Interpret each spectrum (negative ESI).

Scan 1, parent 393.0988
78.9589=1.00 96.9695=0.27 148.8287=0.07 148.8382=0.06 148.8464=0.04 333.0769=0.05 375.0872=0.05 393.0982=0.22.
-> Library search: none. Formula candidates: C14H23N2O7P2- (60% of fragment height). The spectrum may be mixed. RT 0.9 min. Energy setting: 30.

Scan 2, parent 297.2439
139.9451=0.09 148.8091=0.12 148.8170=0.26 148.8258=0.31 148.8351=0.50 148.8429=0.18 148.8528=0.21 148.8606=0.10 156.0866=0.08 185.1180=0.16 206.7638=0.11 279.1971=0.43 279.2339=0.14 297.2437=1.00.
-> Tentative composition C18H33O3-. Another ion of the same compound would help confirm this. Much of the strong signal is not assigned to this ion. The spectrum may be mixed. RT 1.0 min. Energy setting: 30.

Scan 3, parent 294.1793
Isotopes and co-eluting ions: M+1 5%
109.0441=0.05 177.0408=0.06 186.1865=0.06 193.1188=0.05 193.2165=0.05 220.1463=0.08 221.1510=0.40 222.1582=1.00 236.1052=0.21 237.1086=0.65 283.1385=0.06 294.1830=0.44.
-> Ion formula C17H25O4-; adduct and structure open. The selected precursor is its M+1 isotope peak. RT 1.2 min. Energy setting: 30.

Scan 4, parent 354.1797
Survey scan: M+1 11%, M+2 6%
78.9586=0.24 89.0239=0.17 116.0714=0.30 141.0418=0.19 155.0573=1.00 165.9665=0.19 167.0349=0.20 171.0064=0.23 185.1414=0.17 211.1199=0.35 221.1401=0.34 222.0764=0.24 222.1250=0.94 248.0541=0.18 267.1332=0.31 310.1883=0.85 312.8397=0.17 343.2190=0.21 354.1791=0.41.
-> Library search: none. Formula: undetermined. Mass differences fit CO2 to 310.1883. RT 0.8 min. Energy setting: 30.

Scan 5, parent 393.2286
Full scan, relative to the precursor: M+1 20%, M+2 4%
78.9588=0.05 96.9693=0.02 231.1751=0.04 [C16H23O-] 257.1548=0.42 [C17H21O2-] 393.2284=1.00 [precursor].
-> Tentative composition C22H33O6-. Confidence 0.52. RT 1.1 min. Energy setting: 30.

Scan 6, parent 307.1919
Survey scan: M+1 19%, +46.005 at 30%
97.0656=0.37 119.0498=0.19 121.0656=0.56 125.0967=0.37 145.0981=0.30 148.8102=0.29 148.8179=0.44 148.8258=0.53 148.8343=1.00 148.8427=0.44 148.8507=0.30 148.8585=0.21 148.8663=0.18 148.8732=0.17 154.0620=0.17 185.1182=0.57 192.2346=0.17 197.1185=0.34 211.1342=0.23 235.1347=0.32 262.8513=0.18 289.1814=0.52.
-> Ion formula C18H27O4-; adduct and structure open. Much of the strong signal is not assigned to this ion. RT 0.9 min. Energy setting: 30.

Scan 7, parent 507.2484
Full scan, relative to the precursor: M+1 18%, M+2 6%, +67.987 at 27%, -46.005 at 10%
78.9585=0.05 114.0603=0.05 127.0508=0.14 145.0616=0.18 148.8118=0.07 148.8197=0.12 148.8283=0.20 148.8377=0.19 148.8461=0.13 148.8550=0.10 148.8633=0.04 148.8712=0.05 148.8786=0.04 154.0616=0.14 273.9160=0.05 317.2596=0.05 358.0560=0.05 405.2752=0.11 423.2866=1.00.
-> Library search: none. Formula: undetermined. RT 1.0 min. Energy setting: 30.

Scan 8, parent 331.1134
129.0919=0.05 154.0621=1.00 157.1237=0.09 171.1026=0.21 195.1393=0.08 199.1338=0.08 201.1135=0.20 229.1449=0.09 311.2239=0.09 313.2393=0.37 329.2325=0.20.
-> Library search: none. Formula: undetermined. The spectrum may be mixed. RT 1.1 min. Energy setting: 30.

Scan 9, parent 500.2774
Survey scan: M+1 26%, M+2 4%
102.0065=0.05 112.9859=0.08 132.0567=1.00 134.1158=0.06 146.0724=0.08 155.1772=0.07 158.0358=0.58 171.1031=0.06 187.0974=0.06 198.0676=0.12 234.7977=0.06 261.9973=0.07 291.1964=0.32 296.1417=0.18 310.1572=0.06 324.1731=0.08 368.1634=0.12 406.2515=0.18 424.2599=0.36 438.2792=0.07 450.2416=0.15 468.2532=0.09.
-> Tentative composition C26H43ClNO6-. Another ion of the same compound would help confirm this. RT 1.0 min. Energy setting: 30.

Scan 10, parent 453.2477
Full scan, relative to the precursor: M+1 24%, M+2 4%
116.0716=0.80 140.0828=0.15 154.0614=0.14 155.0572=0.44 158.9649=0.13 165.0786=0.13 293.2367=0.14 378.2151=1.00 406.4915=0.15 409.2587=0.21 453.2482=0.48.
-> Tentative composition C22H38NaO8-. Another ion of the same compound would help confirm this. Much of the strong signal is not assigned to this ion. RT 0.8 min. Energy setting: 30.

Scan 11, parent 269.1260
85.0814=0.07 89.0243=1.00 [C3H5O3-] 101.0241=0.09 [C4H5O3-] 126.0305=0.16 [C4H4N3O2-] 126.9047=0.25 148.0321=0.07 155.0571=0.13 [C5H7N4O2-] 166.1986=0.07 168.0652=0.18 [C6H8N4O2-•] 181.1595=0.13 181.9084=0.09 189.8502=0.08 195.1394=0.10 225.1358=0.49 [C10H17N4O2- (loss of CO2)] 225.2221=0.10 269.1254=0.13 [precursor].
-> Tentative composition C11H17N4O4-. Confidence 0.76. The spectrum may be mixed. RT 0.8 min. Energy setting: 30.
Structure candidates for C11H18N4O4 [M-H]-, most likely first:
  Morinidazole (R enantiomer), Cc1ncc([N+](=O)[O-])n1CC(O)CN1CCOCC1 19%
  other 81%

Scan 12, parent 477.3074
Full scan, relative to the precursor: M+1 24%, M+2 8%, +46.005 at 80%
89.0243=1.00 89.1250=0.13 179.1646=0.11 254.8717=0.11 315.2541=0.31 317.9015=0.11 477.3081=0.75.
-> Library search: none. Formula candidates: C24H45O9- (53% of fragment height). The first would be C24H46O9 as [M-H]-. Under C24H45O9-: fragment formulas: 315.2541 C18H35O4-, 89.0243 C3H5O3-. Mass differences fit C6H10O5 to 315.2541. RT 1.2 min. Energy setting: 30.

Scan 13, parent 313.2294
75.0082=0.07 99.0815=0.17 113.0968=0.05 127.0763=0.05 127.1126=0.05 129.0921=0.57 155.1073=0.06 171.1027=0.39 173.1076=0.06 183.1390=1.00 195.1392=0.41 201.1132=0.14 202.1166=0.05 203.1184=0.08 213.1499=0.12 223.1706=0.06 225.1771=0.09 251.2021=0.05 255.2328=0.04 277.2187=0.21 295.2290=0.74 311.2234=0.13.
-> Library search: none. Formula: undetermined. The spectrum may be mixed. RT 1.2 min. Energy setting: 30.

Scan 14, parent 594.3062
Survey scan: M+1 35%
127.0676=0.19 170.1019=0.20 209.1182=0.47 [C12H17O3-] 228.8584=0.18 291.1967=0.86 [C18H27O3-] 299.9460=0.22 309.2070=1.00 [C18H29O4-] 534.2828=0.43 [C25H45NO9P- (loss of C2H4O2)] 546.6074=0.21.
-> Tentative composition C27H49NO11P-. Another ion of the same compound would help confirm this. Confidence 0.76. RT 0.9 min. Energy setting: 30.

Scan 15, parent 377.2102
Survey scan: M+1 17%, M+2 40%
78.9589=1.00 [O3P-] 96.9693=0.12 [H2O4P-].
-> Tentative composition C18H34O6P-. Confidence 0.79. RT 1.0 min. Energy setting: 30.
Structure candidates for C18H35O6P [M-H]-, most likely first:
  12-phosphonooxy-(9E)-octadecenoate, CCCCCCC(CC=CCCCCCCCC(=O)O)OP(=O)(O)O 20%
  18-phosphonooxyoctadec-10-enoic acid, O=C(O)CCCCCCCCC=CCCCCCCCOP(=O)(O)O 3%
  other 77%

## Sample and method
Sample origin: Helicoverpa armigera
Instrument: Thermo Fusion Tribrid Orbitrap
Study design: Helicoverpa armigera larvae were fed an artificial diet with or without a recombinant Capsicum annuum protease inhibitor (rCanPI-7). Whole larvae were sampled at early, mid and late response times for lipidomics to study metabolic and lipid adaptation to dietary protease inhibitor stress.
Medium: artificial diet
Material: whole larvae
Time: mid response (12-24 h)
Method: negative mode
Treatment: artificial diet (control)
Project: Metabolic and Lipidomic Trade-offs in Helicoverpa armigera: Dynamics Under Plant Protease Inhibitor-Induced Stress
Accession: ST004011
